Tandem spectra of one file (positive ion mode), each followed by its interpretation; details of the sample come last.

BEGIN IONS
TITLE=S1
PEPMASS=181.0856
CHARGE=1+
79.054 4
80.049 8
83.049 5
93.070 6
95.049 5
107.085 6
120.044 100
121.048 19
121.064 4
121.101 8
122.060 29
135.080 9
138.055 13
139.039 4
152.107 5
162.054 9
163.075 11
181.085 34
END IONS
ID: Best ion formula, uncertain: C10H13O3+. Much of the strong signal is not assigned to this ion. Observed at 188 s.

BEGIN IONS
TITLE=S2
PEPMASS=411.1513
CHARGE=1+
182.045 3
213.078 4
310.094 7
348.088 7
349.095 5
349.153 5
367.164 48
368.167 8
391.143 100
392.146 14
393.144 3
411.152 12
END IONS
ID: The ion is C20H24N2NaO6+. Another ion of the same compound would help confirm this. Much of the strong signal is not assigned to this ion. Observed at 197 s.

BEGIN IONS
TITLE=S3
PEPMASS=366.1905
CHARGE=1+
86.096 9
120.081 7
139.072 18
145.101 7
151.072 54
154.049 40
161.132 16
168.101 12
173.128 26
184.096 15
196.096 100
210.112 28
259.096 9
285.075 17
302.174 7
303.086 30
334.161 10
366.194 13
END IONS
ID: Best ion formula, uncertain: C19H28NO6+. This scan alone may not settle the call. Observed at 197 s.
Fragment ions: 86.096 C5H12N+ | 120.081 C8H10N+ | 145.101 C11H13+ | 154.049 C7H8NO3+ | 161.132 C12H17+ | 168.101 C9H14NO2+ loss of C10H14O4 | 184.096 C9H14NO3+ loss of C10H14O3 | 196.096 C10H14NO3+ loss of C9H14O3 | 210.112 C11H16NO3+ loss of C8H12O3 | 302.174 C18H24NO3+ loss of CH2O2 + H2O | 366.194 C19H28NO6+ precursor

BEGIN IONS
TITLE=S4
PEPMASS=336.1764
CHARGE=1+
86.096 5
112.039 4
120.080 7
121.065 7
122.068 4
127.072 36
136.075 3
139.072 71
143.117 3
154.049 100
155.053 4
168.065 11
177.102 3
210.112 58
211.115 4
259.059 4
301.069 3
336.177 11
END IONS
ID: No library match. No confident formula. Fragments with one fitting formula: 168.065 C8H10NO3+, 154.049 C7H8NO3+, 121.065 C8H9O+, 120.080 C8H10N+. Observed at 198 s.

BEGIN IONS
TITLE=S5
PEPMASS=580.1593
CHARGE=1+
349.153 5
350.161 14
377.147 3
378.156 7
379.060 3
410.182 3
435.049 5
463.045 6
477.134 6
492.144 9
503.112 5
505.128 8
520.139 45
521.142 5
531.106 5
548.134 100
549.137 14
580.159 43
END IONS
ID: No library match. No confident formula. Neutral losses: CH4O to 548.134, C2H4O2 to 520.139. Observed at 201 s.

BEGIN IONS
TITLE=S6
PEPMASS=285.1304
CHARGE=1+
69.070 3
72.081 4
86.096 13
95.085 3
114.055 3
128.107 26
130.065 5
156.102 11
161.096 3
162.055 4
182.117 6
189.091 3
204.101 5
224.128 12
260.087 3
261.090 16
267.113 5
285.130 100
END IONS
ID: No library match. No confident formula. Fragments with one fitting formula: 156.102 C8H14NO2+, 130.065 C9H8N+, 128.107 C7H14NO+, 114.055 C5H8NO2+, 95.085 C7H11+, 86.096 C5H12N+, 72.081 C4H10N+, 69.070 C5H9+. Often a marker: 130.065 (indole methylene), 86.096 (leucine or isoleucine immonium); isomers are possible. Observed at 204 s.

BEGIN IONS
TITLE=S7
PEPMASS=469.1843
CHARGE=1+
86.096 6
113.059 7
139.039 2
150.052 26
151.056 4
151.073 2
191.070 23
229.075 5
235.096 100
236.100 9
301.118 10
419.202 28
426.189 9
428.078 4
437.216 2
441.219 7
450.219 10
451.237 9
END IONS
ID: Best ion formula, uncertain: C26H29O8+. Observed at 204 s.
Fragment ions: 113.059 C6H9O2+ | 191.070 C11H11O3+ | 235.096 C13H15O4+

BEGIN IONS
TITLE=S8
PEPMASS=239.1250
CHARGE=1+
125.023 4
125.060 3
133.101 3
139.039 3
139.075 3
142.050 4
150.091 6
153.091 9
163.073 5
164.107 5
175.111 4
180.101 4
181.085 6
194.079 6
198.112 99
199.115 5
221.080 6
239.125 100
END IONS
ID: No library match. No confident formula. Observed at 204 s.

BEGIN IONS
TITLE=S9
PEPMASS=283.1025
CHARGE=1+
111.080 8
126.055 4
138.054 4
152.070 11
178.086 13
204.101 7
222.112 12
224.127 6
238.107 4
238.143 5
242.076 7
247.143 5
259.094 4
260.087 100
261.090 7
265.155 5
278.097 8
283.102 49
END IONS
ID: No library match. No confident formula. Fragments with one fitting formula: 152.070 C8H10NO2+. Observed at 205 s.

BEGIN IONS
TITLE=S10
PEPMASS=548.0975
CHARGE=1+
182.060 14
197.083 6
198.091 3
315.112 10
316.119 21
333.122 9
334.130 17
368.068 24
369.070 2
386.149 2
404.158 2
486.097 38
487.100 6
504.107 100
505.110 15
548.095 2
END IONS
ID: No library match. Candidate ion formulas, none certain: C23H27KNO10S+ (91% of fragment height). Neutral losses: CO2 to 504.107. Observed at 206 s.

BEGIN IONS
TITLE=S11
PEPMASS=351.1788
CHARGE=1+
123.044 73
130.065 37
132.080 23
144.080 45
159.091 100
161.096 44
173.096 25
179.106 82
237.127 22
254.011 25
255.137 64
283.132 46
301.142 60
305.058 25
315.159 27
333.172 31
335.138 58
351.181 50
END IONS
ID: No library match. No confident formula. Neutral losses: 2 H2O to 315.159. Fragments with one fitting formula: 159.091 C10H11N2+, 144.080 C10H10N+, 132.080 C9H10N+, 130.065 C9H8N+, 123.044 C7H7O2+. Often a marker: 159.091 (tryptophan immonium), 130.065 (indole methylene); isomers are possible. Observed at 209 s.

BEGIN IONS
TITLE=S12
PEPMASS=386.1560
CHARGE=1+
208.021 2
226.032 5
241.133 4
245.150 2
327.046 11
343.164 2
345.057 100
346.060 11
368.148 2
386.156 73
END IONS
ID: Best ion formula, uncertain: C19H25NNaO6+. Another ion of the same compound would help confirm this. Much of the strong signal is not assigned to this ion. Observed at 215 s.

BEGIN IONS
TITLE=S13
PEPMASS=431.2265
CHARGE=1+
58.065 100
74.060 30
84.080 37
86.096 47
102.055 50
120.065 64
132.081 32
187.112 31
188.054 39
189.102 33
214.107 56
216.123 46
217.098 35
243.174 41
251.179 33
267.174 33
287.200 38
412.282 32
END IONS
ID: C22H31N4O5+; most likely C22H30N4O5 as [M+H]+. No structure assigned. This scan alone may not settle the call. Observed at 217 s.
Fragment ions: 58.065 C3H8N+ | 74.060 C3H8NO+ | 84.080 C5H10N+ | 86.096 C5H12N+ | 102.055 C4H8NO2+ | 120.065 C4H10NO3+ | 132.081 C9H10N+ | 187.112 C13H15O+ | 188.054 C7H10NO5+ | 189.102 C11H13N2O+ | 214.107 C10H16NO4+ | 216.123 C10H18NO4+ | 243.174 C17H23O+ loss of C5H8N4O4 | 251.179 C19H23+ loss of C3H8N4O5 | 267.174 C19H23O+ loss of C3H8N4O4 | 287.200 C19H27O2+ loss of C3H4N4O3

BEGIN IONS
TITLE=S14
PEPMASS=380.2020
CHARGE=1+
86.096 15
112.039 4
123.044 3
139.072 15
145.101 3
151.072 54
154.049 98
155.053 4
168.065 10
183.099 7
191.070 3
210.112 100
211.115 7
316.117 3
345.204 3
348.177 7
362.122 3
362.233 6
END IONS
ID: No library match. No confident formula. Fragments with one fitting formula: 168.065 C8H10NO3+, 154.049 C7H8NO3+, 86.096 C5H12N+. Often a marker: 86.096 (leucine or isoleucine immonium); isomers are possible. Observed at 218 s.

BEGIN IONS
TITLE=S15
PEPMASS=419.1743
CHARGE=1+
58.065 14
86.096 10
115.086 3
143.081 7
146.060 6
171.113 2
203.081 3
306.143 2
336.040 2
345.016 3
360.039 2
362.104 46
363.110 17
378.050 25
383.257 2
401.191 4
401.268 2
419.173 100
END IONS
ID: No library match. No confident formula. Fragments with one fitting formula: 143.081 C6H11N2O2+, 115.086 C5H11N2O+, 86.096 C5H12N+, 58.065 C3H8N+. Often a marker: 86.096 (leucine or isoleucine immonium); isomers are possible. Observed at 221 s.

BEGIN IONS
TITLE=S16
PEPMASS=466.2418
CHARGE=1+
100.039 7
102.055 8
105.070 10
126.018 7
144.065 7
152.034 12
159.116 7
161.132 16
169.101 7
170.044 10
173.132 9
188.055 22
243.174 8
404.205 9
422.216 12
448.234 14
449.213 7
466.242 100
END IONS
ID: C24H36NO8+; most likely C24H35NO8 as [M+H]+. No structure assigned. Observed at 225 s.
Fragment ions: 100.039 C4H6NO2+ | 102.055 C4H8NO2+ | 105.070 C8H9+ | 126.018 C5H4NO3+ | 144.065 C6H10NO3+ | 152.034 C7H6NO3+ | 159.116 C12H15+ | 161.132 C12H17+ | 169.101 C13H13+ | 170.044 C7H8NO4+ | 173.132 C13H17+ | 188.055 C7H10NO5+ | 243.174 C17H23O+ | 404.205 C22H30NO6+ loss of C2H6O2 | 422.216 C22H32NO7+ loss of C2H4O | 466.242 C24H36NO8+ precursor

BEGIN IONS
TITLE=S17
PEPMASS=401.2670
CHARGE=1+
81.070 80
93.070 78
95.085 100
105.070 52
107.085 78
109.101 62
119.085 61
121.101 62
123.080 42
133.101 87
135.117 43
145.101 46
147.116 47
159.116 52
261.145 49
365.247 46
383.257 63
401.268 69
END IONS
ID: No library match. No confident formula. Neutral losses: H2O to 383.257, 2 H2O to 365.247. Fragments with one fitting formula: 159.116 C12H15+, 147.116 C11H15+, 145.101 C11H13+, 135.117 C10H15+, 133.101 C10H13+, 123.080 C8H11O+, 119.085 C9H11+, 109.101 C8H13+, 107.085 C8H11+, 105.070 C8H9+, 95.085 C7H11+, 93.070 C7H9+, 81.070 C6H9+. Observed at 249 s.

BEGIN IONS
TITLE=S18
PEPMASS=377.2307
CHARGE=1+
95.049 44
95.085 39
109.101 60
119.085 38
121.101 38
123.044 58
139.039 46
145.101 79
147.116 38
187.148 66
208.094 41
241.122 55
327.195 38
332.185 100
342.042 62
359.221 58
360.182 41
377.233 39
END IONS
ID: C22H33O5+; most likely C22H32O5 as [M+H]+. No structure assigned. Observed at 253 s.
Fragment ions: 95.049 C6H7O+ | 95.085 C7H11+ | 109.101 C8H13+ | 119.085 C9H11+ | 123.044 C7H7O2+ | 139.039 C7H7O3+ | 145.101 C11H13+ | 147.116 C11H15+ | 187.148 C14H19+ loss of C8H14O5 | 327.195 C21H27O3+ loss of CH6O2 | 359.221 C22H31O4+ loss of H2O | 377.233 C22H33O5+ precursor

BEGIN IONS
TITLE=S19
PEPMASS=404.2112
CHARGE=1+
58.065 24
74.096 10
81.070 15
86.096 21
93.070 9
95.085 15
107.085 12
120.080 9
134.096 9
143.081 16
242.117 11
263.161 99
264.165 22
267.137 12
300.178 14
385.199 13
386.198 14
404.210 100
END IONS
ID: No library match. No confident formula. Fragments with one fitting formula: 143.081 C6H11N2O2+, 134.096 C9H12N+, 120.080 C8H10N+, 107.085 C8H11+, 95.085 C7H11+, 93.070 C7H9+, 86.096 C5H12N+, 81.070 C6H9+, 74.096 C4H12N+, 58.065 C3H8N+. Often a marker: 86.096 (leucine or isoleucine immonium); isomers are possible. Observed at 253 s.

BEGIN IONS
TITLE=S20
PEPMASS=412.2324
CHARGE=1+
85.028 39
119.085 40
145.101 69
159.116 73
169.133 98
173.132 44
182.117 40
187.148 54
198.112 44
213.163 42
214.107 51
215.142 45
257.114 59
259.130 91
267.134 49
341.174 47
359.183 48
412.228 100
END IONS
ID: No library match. No confident formula. Fragments with one fitting formula: 173.132 C13H17+, 169.133 C9H17N2O+, 159.116 C12H15+, 145.101 C11H13+, 119.085 C9H11+, 85.028 C4H5O2+. Observed at 258 s.

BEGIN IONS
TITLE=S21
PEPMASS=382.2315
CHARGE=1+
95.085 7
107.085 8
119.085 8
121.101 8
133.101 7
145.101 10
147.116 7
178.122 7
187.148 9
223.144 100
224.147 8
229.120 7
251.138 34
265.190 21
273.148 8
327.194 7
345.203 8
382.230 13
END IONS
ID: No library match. No confident formula. Fragments with one fitting formula: 147.116 C11H15+, 145.101 C11H13+, 133.101 C10H13+, 119.085 C9H11+, 107.085 C8H11+, 95.085 C7H11+. Observed at 258 s.

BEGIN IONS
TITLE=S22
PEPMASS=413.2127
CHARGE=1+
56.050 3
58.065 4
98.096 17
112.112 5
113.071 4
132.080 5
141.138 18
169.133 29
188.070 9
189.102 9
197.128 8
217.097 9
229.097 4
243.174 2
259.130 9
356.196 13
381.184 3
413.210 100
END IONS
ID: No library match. No confident formula. Fragments with one fitting formula: 169.133 C9H17N2O+, 141.138 C8H17N2+, 132.080 C9H10N+, 113.071 C5H9N2O+, 112.112 C7H14N+, 98.096 C6H12N+, 58.065 C3H8N+, 56.050 C3H6N+. Observed at 262 s.

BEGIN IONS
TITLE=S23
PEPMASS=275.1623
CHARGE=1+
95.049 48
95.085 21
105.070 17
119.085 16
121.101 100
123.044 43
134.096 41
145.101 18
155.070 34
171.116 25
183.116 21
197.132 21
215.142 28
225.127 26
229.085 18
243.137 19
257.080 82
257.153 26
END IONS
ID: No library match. No confident formula. Neutral losses: CH4O to 243.137, C2H4O2 to 215.142. Fragments with one fitting formula: 171.116 C13H15+, 155.070 C8H11O3+, 145.101 C11H13+, 123.044 C7H7O2+, 119.085 C9H11+, 105.070 C8H9+, 95.085 C7H11+, 95.049 C6H7O+. Observed at 264 s.

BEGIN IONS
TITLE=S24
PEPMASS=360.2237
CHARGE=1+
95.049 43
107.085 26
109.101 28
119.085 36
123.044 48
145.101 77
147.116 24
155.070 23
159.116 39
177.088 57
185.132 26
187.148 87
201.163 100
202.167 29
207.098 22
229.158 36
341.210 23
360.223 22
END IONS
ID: The ion is C22H31O4+. Likely class: Prenol lipids. The selected precursor is its M+1 isotope peak. Observed at 266 s.

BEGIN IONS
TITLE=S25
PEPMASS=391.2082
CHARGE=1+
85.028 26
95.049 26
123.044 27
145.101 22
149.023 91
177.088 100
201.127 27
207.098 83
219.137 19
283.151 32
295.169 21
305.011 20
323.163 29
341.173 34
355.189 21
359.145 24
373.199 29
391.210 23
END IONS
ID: Reads as calcium adduct ion (CaC16H35N2O6+). Observed at 268 s.

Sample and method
Sample origin: Alternaria
Acquired on: Q Exactive
Preparation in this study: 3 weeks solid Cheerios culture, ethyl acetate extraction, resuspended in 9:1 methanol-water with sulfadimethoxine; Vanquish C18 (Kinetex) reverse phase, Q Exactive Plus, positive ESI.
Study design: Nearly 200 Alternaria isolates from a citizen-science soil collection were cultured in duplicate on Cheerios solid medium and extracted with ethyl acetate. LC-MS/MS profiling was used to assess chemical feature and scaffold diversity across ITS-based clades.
Material: fungal culture extract
Time: 3 weeks
Method: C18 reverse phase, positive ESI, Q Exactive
Extract: ethyl acetate
Data set: Chemical and Genetic Fungal Diversity
MassIVE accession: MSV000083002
